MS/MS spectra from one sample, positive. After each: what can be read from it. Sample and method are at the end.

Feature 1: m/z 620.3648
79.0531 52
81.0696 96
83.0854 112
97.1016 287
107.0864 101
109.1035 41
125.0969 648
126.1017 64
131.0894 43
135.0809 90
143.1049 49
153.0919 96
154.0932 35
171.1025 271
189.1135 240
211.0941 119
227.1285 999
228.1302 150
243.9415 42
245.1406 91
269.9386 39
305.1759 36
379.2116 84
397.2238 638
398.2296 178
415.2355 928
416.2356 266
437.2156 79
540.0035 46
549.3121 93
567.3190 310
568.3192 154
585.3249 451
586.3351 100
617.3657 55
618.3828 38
Best ion formula, uncertain: C30H54NO12+. It comes off at 271 s.
Peak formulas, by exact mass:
- 81.0696 = C6H9+
- 83.0854 = C6H11+
- 97.1016 = C7H13+
- 107.0864 = C8H11+
- 125.0969 = C8H13O+
- 135.0809 = C9H11O+
- 153.0919 = C9H13O2+
- 171.1025 = C9H15O3+
- 189.1135 = C9H17O4+
- 227.1285 = C12H19O4+
- 397.2238 = C21H33O7+
- 567.3190 = C30H47O10+ loss of 2 H2O + NH3

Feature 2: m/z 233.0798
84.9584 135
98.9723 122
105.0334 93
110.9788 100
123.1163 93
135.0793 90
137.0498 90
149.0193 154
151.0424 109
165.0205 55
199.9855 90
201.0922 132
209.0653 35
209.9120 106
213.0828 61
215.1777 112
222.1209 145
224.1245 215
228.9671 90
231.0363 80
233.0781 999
Best ion formula, uncertain: C11H14NaO4+. A better scan would help confirm this. Much of the strong signal is not assigned to this ion. It comes off at 267 s.

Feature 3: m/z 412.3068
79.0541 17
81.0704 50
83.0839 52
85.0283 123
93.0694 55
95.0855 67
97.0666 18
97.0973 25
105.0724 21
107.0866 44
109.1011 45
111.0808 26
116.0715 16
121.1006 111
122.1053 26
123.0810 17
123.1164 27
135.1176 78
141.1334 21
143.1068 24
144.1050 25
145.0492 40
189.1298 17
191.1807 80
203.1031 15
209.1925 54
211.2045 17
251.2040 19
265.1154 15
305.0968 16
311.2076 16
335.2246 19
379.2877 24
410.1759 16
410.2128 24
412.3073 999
A weak lead: CAR 16:2;O, C23H41NO5, [M+H]+. (p = 0.52). It comes off at 265 s.
Peak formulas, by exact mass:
- 79.0541 = C6H7+
- 81.0704 = C6H9+
- 85.0283 = C4H5O2+
- 93.0694 = C7H9+
- 95.0855 = C7H11+
- 107.0866 = C8H11+
- 109.1011 = C8H13+
- 111.0808 = C7H11O+
- 116.0715 = C5H10NO2+
- 121.1006 = C9H13+
- 123.0810 = C8H11O+
- 123.1164 = C9H15+
- 135.1176 = C10H15+
- 143.1068 = C8H15O2+
- 145.0492 = C6H9O4+
- 191.1807 = C14H23+
- 412.3073 = C23H42NO5+ precursor

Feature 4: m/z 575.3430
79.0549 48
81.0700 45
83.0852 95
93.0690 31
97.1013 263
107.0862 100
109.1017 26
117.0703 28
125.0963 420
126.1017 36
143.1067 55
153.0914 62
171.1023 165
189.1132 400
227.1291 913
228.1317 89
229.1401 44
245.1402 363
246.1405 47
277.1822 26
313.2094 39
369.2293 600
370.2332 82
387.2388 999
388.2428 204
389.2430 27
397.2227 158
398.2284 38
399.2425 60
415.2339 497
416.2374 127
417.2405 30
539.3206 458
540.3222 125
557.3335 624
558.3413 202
Best ion formula, uncertain: C29H51O11+. It comes off at 265 s.
Peak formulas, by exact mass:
- 79.0549 = C6H7+
- 81.0700 = C6H9+
- 83.0852 = C6H11+
- 97.1013 = C7H13+
- 107.0862 = C8H11+
- 125.0963 = C8H13O+
- 143.1067 = C8H15O2+
- 153.0914 = C9H13O2+
- 171.1023 = C9H15O3+
- 189.1132 = C9H17O4+
- 227.1291 = C12H19O4+
- 387.2388 = C20H35O7+
- 397.2227 = C21H33O7+
- 415.2339 = C21H35O8+
- 539.3206 = C29H47O9+ loss of 2 H2O
- 557.3335 = C29H49O10+ loss of H2O
- 558.3413 = C29H50O10+•

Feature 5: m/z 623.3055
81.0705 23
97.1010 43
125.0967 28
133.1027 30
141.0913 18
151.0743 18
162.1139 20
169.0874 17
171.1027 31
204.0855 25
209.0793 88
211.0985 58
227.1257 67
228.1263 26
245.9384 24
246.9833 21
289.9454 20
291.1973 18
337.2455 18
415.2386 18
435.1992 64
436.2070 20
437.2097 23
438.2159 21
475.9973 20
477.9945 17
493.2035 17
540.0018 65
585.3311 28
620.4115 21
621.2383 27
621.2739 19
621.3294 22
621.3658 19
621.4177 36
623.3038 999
Best ion formula, uncertain: C30H48NaO12+. Another ion of the same compound would help confirm this. It comes off at 263 s.

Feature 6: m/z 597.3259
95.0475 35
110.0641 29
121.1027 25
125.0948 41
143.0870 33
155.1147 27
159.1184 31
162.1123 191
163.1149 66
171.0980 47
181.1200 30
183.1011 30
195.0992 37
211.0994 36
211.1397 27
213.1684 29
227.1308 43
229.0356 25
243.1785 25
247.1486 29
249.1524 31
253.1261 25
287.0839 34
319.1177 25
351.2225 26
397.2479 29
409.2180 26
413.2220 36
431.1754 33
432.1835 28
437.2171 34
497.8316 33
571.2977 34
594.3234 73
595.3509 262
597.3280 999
The ion is C29H50NaO11+. A better scan would help confirm this. It comes off at 267 s.

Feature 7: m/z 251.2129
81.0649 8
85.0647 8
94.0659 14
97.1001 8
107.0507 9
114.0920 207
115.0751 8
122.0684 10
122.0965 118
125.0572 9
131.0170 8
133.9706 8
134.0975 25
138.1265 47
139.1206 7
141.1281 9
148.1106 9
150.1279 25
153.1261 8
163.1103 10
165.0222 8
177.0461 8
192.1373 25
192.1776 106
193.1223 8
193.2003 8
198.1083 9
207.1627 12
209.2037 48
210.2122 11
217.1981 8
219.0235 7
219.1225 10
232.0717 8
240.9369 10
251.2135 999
Ion C15H27N2O+, likely [M+H]+ of C15H26N2O; structure open. A better scan would help confirm this. (p = 0.71). It comes off at 263 s.
Peak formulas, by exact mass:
- 94.0659 = C6H8N+
- 114.0920 = C6H12NO+
- 122.0965 = C8H12N+
- 134.0975 = C9H12N+
- 141.1281 = C9H17O+
- 150.1279 = C10H16N+
- 251.2135 = C15H27N2O+ precursor
Candidates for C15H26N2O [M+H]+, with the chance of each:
- 7,15-diazatetracyclo[7.7.1.02,7.010,15]heptadecan-4-ol, OC1CCN2CC3CC(CN4CCCCC34)C2C1, p=6%
- spartein-5-ol, OC1CCCN2CC3CC(CN4CCCCC34)C12, p=5%
- something else, p=89%

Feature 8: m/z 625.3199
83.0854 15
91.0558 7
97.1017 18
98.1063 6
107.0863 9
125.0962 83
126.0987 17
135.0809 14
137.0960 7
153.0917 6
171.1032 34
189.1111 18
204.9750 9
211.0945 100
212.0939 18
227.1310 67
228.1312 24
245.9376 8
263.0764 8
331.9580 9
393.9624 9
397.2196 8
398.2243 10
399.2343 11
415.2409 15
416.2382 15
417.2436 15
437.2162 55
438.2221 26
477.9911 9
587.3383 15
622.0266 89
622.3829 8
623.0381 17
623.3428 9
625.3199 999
Best ion formula, uncertain: C30H50NaO12+. A better scan would help confirm this. It comes off at 270 s.

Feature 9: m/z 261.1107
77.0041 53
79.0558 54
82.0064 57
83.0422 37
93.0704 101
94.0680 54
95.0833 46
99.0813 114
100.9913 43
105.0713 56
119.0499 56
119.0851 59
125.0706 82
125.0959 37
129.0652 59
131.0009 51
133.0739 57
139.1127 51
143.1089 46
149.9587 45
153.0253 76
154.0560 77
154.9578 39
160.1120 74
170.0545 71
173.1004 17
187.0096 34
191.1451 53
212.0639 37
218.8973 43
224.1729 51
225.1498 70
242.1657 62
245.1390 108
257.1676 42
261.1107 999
Best ion formula, uncertain: C13H18NaO4+. It comes off at 267 s.

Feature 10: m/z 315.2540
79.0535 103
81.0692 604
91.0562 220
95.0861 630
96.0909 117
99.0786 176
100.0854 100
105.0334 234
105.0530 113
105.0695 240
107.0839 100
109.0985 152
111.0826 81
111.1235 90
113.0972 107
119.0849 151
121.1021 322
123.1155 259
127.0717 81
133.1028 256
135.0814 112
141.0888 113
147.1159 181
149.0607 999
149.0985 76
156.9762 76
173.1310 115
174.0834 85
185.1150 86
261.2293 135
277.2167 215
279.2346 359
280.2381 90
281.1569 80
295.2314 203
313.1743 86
Ion C18H35O4+, likely [M+H]+ of C18H34O4; structure open. It comes off at 271 s.

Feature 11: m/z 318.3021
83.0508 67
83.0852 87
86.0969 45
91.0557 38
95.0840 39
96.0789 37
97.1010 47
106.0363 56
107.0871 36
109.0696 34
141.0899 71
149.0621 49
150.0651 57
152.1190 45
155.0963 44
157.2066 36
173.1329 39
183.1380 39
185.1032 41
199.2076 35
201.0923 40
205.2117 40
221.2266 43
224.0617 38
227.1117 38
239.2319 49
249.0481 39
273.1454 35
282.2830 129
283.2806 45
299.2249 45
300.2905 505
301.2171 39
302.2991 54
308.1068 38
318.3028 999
Candidate ion formulas, none certain: C18H40NO3+ 0.80. Top candidate: [M+H]+ of C18H39NO3. Under C18H40NO3+: fragments: 300.2905 C18H38NO2+, 221.2266 C16H29+, 97.1010 C7H13+, 86.0969 C5H12N+, 83.0852 C6H11+. Neutral losses: H2O to 300.2905. It comes off at 268 s.

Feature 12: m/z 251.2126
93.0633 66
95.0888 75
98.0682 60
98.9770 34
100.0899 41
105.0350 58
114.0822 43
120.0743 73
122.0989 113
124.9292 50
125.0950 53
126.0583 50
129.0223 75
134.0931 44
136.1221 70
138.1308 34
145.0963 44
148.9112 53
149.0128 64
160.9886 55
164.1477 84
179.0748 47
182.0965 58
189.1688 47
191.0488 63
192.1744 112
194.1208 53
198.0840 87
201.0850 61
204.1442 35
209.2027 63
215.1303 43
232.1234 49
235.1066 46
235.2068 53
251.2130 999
Best ion formula, uncertain: C15H27N2O+. A better scan would help confirm this. It comes off at 265 s.

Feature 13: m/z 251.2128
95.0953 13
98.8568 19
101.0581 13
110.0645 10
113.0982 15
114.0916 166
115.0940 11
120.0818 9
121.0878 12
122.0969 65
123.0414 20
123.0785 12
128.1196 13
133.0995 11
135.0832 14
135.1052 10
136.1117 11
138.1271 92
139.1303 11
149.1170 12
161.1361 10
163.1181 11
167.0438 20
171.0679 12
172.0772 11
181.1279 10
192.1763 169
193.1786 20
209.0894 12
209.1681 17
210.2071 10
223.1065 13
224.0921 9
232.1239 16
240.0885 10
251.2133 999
Ion C15H27N2O+, likely [M+H]+ of C15H26N2O; structure open. A better scan would help confirm this. (p = 0.71). It comes off at 264 s.
Peak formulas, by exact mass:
- 114.0916 = C6H12NO+
- 120.0818 = C8H10N+
- 122.0969 = C8H12N+
- 136.1117 = C9H14N+
- 138.1271 = C9H16N+
- 251.2133 = C15H27N2O+ precursor
Candidates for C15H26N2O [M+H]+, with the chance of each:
- 7,15-diazatetracyclo[7.7.1.02,7.010,15]heptadecan-4-ol, OC1CCN2CC3CC(CN4CCCCC34)C2C1, p=6%
- spartein-5-ol, OC1CCCN2CC3CC(CN4CCCCC34)C12, p=5%
- something else, p=89%

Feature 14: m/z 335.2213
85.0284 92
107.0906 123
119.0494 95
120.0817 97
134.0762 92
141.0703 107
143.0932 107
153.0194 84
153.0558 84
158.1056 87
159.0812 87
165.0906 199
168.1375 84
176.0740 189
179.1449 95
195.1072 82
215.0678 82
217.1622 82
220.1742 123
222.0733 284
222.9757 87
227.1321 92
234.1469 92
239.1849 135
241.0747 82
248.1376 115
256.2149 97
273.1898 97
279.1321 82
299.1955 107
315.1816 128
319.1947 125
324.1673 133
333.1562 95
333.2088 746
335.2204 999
Low-mass fragments fit 143.0932 C5H11N4O+, 85.0284 C4H5O2+. It comes off at 268 s.

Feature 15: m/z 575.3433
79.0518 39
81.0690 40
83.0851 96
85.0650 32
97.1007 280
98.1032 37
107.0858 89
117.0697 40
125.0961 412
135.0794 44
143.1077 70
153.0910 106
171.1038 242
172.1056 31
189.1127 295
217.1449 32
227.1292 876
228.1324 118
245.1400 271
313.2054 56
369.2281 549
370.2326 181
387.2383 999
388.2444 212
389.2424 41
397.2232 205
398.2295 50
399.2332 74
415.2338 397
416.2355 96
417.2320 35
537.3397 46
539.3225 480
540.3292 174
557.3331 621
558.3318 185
Best ion formula, uncertain: C29H51O11+. It comes off at 266 s.
Peak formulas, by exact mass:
- 83.0851 = C6H11+
- 97.1007 = C7H13+
- 107.0858 = C8H11+
- 117.0697 = C9H9+
- 125.0961 = C8H13O+
- 143.1077 = C8H15O2+
- 153.0910 = C9H13O2+
- 189.1127 = C9H17O4+
- 227.1292 = C12H19O4+
- 369.2281 = C20H33O6+
- 387.2383 = C20H35O7+
- 397.2232 = C21H33O7+
- 415.2338 = C21H35O8+
- 539.3225 = C29H47O9+ loss of 2 H2O
- 540.3292 = C29H48O9+•
- 557.3331 = C29H49O10+ loss of H2O

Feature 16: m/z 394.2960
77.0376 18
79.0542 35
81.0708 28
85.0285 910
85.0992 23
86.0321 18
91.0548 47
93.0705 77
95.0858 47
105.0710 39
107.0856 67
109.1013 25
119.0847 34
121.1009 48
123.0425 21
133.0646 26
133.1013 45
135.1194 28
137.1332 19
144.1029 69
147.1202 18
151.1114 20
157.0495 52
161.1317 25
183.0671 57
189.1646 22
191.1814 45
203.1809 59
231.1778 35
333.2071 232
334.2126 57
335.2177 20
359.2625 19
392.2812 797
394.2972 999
The ion is C23H40NO4+. It comes off at 267 s.

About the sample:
Species: Homo sapiens
Acquired on: maXis
This injection: cesarean delivery: Yes; clinical group: rotavirus vaccine responder; treatment: antibiotic use: <6 months; extract: 90% ethanol; material: stool
Dataset: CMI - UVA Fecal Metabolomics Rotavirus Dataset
Tags: CMI, GNPS, Fecal, Metabolomics
